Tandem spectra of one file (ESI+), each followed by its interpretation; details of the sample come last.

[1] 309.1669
Top	85.0286 [C4H5O2+] / 309.1669 [C15H26NaO5+ (precursor)]
High	81.0702 [C6H9+] / 114.0664
Mid	79.0546 [C6H7+] / 93.0701 [C7H9+] / 95.0856 [C7H11+] / 105.0699 [C8H9+] / 107.0857 [C8H11+] / 109.1012 [C8H13+] / 119.0859 [C9H11+ (loss of C6H15NaO5)] / 121.1013 [C9H13+ (loss of C6H13NaO5)] / 123.1167 [C9H15+ (loss of C6H11NaO5)] / 133.1020 [C10H13+ (loss of C5H13NaO5)] / 249.1844 / 255.1720 / 273.1852 / 291.1959
-> Best ion formula, uncertain: C15H26NaO5+. Confidence 0.56. Eluted at 4.6 min.

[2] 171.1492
Top	89.0710 [C3H9N2O+ (loss of C6H10)] / 100.0757 [C5H10NO+ (loss of C4H9N)] / 171.1493 [C9H19N2O+ (precursor)]
High	69.0702 [C5H9+ (loss of C4H10N2O)] / 72.0447 [C3H6NO+ (loss of C6H13N)] / 83.0856 [C6H11+ (loss of C3H8N2O)] / 84.0444 [C4H6NO+ (loss of C5H13N)] / 88.9526 / 97.0648 [C6H9O+ (loss of C3H10N2)] / 98.0237 / 126.0912 [C7H12NO+ (loss of C2H7N)] / 130.0499 / 148.9772 / 154.0863
Mid	55.0547 [C4H7+ (loss of C5H12N2O)] / 95.0128 / 111.0440 / 125.0597
-> Ion C9H19N2O+, likely [M+H]+ of C9H18N2O; structure open. Confidence 0.83. Eluted at 4.6 min.

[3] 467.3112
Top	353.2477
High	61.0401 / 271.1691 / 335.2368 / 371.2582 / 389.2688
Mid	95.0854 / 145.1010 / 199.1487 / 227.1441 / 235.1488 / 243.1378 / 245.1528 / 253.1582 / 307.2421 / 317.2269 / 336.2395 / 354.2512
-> Low-mass fragments fit 145.1010 C11H13+. Ranked ion formulas (unconfirmed): C25H43N2O6+, score 0.46. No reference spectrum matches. Eluted at 4.6 min.

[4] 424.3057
Top	353.2477 [C24H33O2+ (loss of H9NO3)]
High	243.1377 / 335.2363 [C24H31O+ (loss of H11NO4)] / 371.2586 [C24H35O3+ (loss of 2 H2O + NH3)] / 389.2695 [C24H37O4+ (loss of H2O + NH3)]
Mid	227.1436 [C16H19O+ (loss of C8H23NO4)] / 235.1486 / 245.1535 / 253.1583 / 271.1675 / 297.1843 / 307.2408 [C23H31+ (loss of CH11NO5)] / 317.2274 / 354.2523
Low	145.1013 / 147.1170 / 213.1642 / 225.1640
-> Tentatively 7-Ketodeoxycholic acid, CC(CCC(=O)O)C1CCC2C3C(=O)CC4CC(O)CCC4(C)C3CC(O)C12C (C24H38O5, [M+NH4]+). Likely class: Steroids and steroid derivatives. Confidence 0.65. Eluted at 4.6 min.
Structure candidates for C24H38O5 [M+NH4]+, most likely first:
7-Ketodeoxycholic acid, CC(CCC(=O)O)C1CCC2C3C(=O)CC4CC(O)CCC4(C)C3CC(O)C12C, p=0.65
other, p=0.35

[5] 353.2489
Top	85.0286 [C4H5O2+] / 353.2491 [C24H33O2+ (precursor)]
High	81.0699 [C6H9+]
Mid	93.0700 [C7H9+] / 95.0854 [C7H11+] / 107.0854 [C8H11+] / 119.0854 [C9H11+] / 121.1011 [C9H13+] / 145.1015 [C11H13+] / 149.1327 [C11H17+] / 202.1069 / 209.1169 / 235.1482 [C18H19+ (loss of C6H14O2)] / 243.1375 [C16H19O2+ (loss of C8H14)] / 253.1588 [C18H21O+ (loss of C6H12O)] / 271.1687 [C18H23O2+ (loss of C6H10)] / 307.2408 [C23H31+ (loss of CH2O2)] / 335.2363 [C24H31O+ (loss of H2O)]
-> Best ion formula, uncertain: C24H33O2+. Confidence 0.70. Eluted at 4.6 min.

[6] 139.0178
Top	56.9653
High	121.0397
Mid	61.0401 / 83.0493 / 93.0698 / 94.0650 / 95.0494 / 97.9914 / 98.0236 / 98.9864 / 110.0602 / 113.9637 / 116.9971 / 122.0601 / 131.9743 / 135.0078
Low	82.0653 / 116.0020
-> Likely calcium adduct ion: CaC4H7N2O+. This scan alone may not settle the call. Confidence 0.77. Eluted at 4.6 min.

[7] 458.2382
Top	81.0701 [C6H9+] / 95.0856 [C7H11+] / 135.1168 [C10H15+] / 187.1485 [C14H19+] / 247.1694 [C16H23O2+]
High	79.0544 [C6H7+] / 87.0440 [C4H7O2+] / 93.0700 [C7H9+] / 105.0698 [C8H9+] / 107.0857 [C8H11+] / 109.1012 [C8H13+] / 131.0855 [C10H11+] / 133.1012 [C10H13+] / 137.1325 [C10H17+] / 145.1013 [C11H13+] / 149.1331 [C11H17+] / 211.1488 [C16H19+] / 229.1587 [C16H21O+]
-> Best ion formula, uncertain: C20H37NNaO9+. Another ion of the same compound would help confirm this. Confidence 0.75. Eluted at 4.6 min.

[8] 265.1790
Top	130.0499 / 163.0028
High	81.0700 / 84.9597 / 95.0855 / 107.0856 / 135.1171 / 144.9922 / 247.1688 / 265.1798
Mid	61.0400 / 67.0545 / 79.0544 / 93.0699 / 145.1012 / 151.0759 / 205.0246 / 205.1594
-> Composition C16H25O3+; not identified further. Some main peaks are unassigned, so the spectrum may be mixed. Eluted at 4.6 min.

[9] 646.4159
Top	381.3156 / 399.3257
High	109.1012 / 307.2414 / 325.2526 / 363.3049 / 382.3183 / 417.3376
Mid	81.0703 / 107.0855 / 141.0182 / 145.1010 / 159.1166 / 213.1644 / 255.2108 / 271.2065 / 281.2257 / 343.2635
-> Ion C33H60NO11+, likely [M+NH4]+ of C33H56O11; structure open. Eluted at 4.7 min.

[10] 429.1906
Top	133.0648 [C9H9O+]
Mid	60.0813 / 85.0285 [C4H5O2+] / 133.1014 [C10H13+]
Low	67.0545 / 81.0699 / 93.0700 / 105.0703 / 107.0854 / 134.0682
-> Best ion formula, uncertain: C24H29O7+. Confidence 0.77. Eluted at 4.7 min.

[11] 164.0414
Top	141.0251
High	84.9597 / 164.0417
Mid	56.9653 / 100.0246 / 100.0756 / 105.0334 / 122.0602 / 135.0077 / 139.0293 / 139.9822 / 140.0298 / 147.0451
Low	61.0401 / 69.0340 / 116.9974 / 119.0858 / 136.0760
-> No confident formula. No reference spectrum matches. Eluted at 4.7 min.

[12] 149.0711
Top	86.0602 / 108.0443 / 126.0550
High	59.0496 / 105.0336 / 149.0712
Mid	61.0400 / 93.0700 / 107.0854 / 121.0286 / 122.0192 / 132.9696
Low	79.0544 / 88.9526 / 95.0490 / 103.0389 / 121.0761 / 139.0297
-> Best ion formula, uncertain: C8H9N2O+. Eluted at 4.7 min.

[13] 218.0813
Top	176.0707 [C10H10NO2+ (loss of C2H2O)] / 218.0819 [C12H12NO3+ (precursor)]
High	90.9477 / 95.0492 [C6H7O+ (loss of C6H5NO2)] / 116.9972 / 135.0076 / 144.0804 [C10H10N+ (loss of C2H2O3)] / 152.9734 / 170.9844 / 172.0757 [C11H10NO+ (loss of CH2O2)] / 176.9720 / 177.9671 / 200.0709 [C12H10NO2+ (loss of H2O)] / 200.1284
Mid	98.9866 / 160.0759 [C10H10NO+ (loss of C2H2O2)] / 175.0632 / 190.0862 [C11H12NO2+ (loss of CO)]
-> Best ion formula, uncertain: C12H12NO3+. This spectrum alone may not be enough to confirm it. Confidence 0.82. Eluted at 4.7 min.

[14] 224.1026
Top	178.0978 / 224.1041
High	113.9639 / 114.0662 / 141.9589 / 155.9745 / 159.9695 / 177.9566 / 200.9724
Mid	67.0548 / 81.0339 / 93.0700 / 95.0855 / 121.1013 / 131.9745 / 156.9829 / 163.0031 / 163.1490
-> Best ion formula, uncertain: C10H14N3O3+. This spectrum alone may not be enough to confirm it. Eluted at 4.7 min.

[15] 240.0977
Top	114.0663 [C4H8N3O+ (loss of C6H6O3)] / 240.0980 [C10H14N3O4+ (precursor)]
High	70.0655 [C4H8N+ (loss of C6H6N2O4)] / 89.0599 [C4H9O2+ (loss of C6H5N3O2)] / 95.0855 [C7H11+ (loss of C3H3N3O4)] / 105.0337 [C7H5O+ (loss of C3H9N3O3)] / 140.0448 [C5H6N3O2+ (loss of C5H8O2)] / 194.0925 [C9H12N3O2+ (loss of CH2O2)]
Mid	81.0339 [C5H5O+ (loss of C5H9N3O3)] / 81.0701 [C6H9+ (loss of C4H5N3O4)] / 123.0801 [C8H11O+ (loss of C2H3N3O3)] / 127.0392 [C6H7O3+ (loss of C4H7N3O)] / 134.0964 [C9H12N+ (loss of CH2N2O4)] / 161.0521 / 161.1320 / 165.1026 [C9H13N2O+ (loss of CHNO3)] / 212.1035 [C9H14N3O3+ (loss of CO)] / 222.0877 [C10H12N3O3+ (loss of H2O)]
-> Best ion formula, uncertain: C10H14N3O4+. This spectrum alone may not be enough to confirm it. Confidence 0.69. Eluted at 4.7 min.

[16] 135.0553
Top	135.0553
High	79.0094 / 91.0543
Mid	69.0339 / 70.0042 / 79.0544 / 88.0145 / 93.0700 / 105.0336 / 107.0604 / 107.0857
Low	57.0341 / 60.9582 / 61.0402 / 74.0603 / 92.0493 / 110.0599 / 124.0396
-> Best ion formula, uncertain: C7H7N2O+. Eluted at 4.7 min.

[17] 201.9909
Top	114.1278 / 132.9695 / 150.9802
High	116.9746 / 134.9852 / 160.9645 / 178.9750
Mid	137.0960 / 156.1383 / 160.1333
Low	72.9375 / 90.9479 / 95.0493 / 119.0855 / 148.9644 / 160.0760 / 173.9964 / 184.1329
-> Likely inorganic or metal-containing ion. Confidence 0.80. Eluted at 4.7 min.

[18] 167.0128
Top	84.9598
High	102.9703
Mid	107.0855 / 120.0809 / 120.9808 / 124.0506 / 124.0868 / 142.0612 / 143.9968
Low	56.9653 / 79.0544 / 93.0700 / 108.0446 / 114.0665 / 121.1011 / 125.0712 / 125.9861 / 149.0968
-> Likely inorganic or metal-containing ion. This scan alone may not settle the call. Confidence 0.78. Eluted at 4.7 min.

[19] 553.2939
Top	85.0285 [C4H5O2+]
High	130.0864 [C6H12NO2+] / 553.2946 [C28H45N2O7S+ (precursor)]
Mid	60.0812 [C3H10N+] / 67.0546 [C5H7+] / 76.0395 [C2H6NO2+] / 79.0544 [C6H7+] / 81.0701 [C6H9+] / 91.0542 [C7H7+] / 93.0699 [C7H9+] / 117.0700 [C9H9+] / 119.0857 [C9H11+] / 122.0273 [C3H8NO2S+] / 131.0851 [C10H11+] / 144.1018 [C7H14NO2+] / 145.1014 [C11H13+] / 187.1480 [C14H19+] / 331.1899 [C20H27O4+]
-> Best ion formula, uncertain: C28H45N2O7S+. Another ion of the same compound would help confirm this. Confidence 0.62. Eluted at 4.7 min.

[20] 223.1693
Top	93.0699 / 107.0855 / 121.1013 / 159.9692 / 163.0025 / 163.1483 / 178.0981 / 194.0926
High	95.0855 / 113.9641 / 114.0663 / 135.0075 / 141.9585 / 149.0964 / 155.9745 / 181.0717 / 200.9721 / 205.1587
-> Best ion formula, uncertain: C14H23O2+. Eluted at 4.7 min.

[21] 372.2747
Top	81.0700 [C6H9+] / 95.0856 [C7H11+] / 372.2743 [C20H38NO5+ (precursor)]
High	99.0443 [C5H7O2+] / 109.1015 [C8H13+] / 137.1325 [C10H17+]
Mid	60.0813 [C3H10N+] / 67.0547 [C5H7+] / 83.0856 [C6H11+] / 85.0285 [C4H5O2+] / 107.0857 [C8H11+] / 151.1483 [C11H19+] / 155.1428 [C10H19O+] / 169.1588 [C11H21O+] / 301.1808 / 301.2156 [C20H29O2+ (loss of H9NO3)] / 319.1903
Low	313.2017 [C17H29O5+ (loss of C3H9N)]
-> Best ion formula, uncertain: C20H38NO5+. This scan alone may not settle the call. Confidence 0.84. Eluted at 4.7 min.

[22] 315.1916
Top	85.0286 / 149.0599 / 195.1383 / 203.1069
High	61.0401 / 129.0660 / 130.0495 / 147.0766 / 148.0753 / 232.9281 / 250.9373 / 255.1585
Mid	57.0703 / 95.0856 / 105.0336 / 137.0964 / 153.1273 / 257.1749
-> Low-mass fragments fit 147.0766 C5H11N2O3+, 137.0964 C9H13O+, 130.0495 C5H8NO3+, 129.0660 C5H9N2O2+, 95.0856 C7H11+, 85.0286 C4H5O2+, 57.0703 C4H9+. Ranked ion formulas (unconfirmed): C15H27N2O5+, score 0.32. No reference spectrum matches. Eluted at 4.7 min.

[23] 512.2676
Top	76.0395 [C2H6NO2+]
High	85.0649 [C5H9O+] / 133.1012 [C10H13+] / 145.1012 [C11H13+] / 321.2572 [C24H33+ (loss of C2H9NO7S)] / 339.2697 [C24H35O+ (loss of C2H7NO6S)]
Mid	81.0701 [C6H9+] / 95.0855 [C7H11+] / 107.0858 [C8H11+] / 109.1013 [C8H13+] / 119.0855 [C9H11+] / 147.1169 [C11H15+] / 149.1325 [C11H17+] / 157.1013 [C12H13+] / 159.1168 [C12H15+] / 161.1333 [C12H17+] / 201.1627 / 211.1483 [C16H19+]
-> Ion C26H42NO7S+, likely [M+H]+ of C26H41NO7S; structure open. Likely class: Steroids and steroid derivatives. Confidence 0.71. Eluted at 4.7 min.
Structure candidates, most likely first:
CC(CCC(=O)NCC(=O)O)C1CCC2C3CC=C4CC(OS(=O)(=O)O)CCC4(C)C3CCC12C as [M+H]+, p=0.27
CC(CCC(=O)NCC(=O)O)C1CCC2C3C(O)CC4CC(OS(=O)(=O)O)CCC4(C)C3CCC12C as [M+H-H2O]+, p=0.05
other, p=0.68

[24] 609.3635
Top	415.3213 [C27H43O3+ (loss of C6H10O7)] / 433.3314 [C27H45O4+ (loss of C6H8O6)]
High	95.0856 [C7H11+] / 97.0648 [C6H9O+] / 141.0181 [C6H5O4+] / 177.1269 [C12H17O+] / 379.3001 [C27H39O+] / 397.3121 [C27H41O2+]
Mid	67.0547 [C5H7+] / 81.0703 [C6H9+] / 107.0856 [C8H11+] / 109.1012 [C8H13+] / 123.1166 [C9H15+] / 147.1171 [C11H15+] / 173.1327 [C13H17+] / 398.3142 / 416.3253 / 434.3326
-> Ion C33H53O10+, likely [M+H]+ of C33H52O10; structure open. Likely class: Steroids and steroid derivatives. Confidence 0.87. Eluted at 4.7 min.

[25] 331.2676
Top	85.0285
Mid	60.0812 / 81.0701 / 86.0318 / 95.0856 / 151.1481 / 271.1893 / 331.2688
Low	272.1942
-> Best ion formula, uncertain: C18H36NO4+. Likely class: Fatty Acyls. The selected precursor is its M+1 isotope peak. Confidence 0.88. Eluted at 4.7 min.

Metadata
Organism or sample type: Homo sapiens
Instrument: Q Exactive
Sample: method: C18 RP-UHPLC, positive mode, Q Exactive; material: urine
Title: IIN - Seed Urine Data
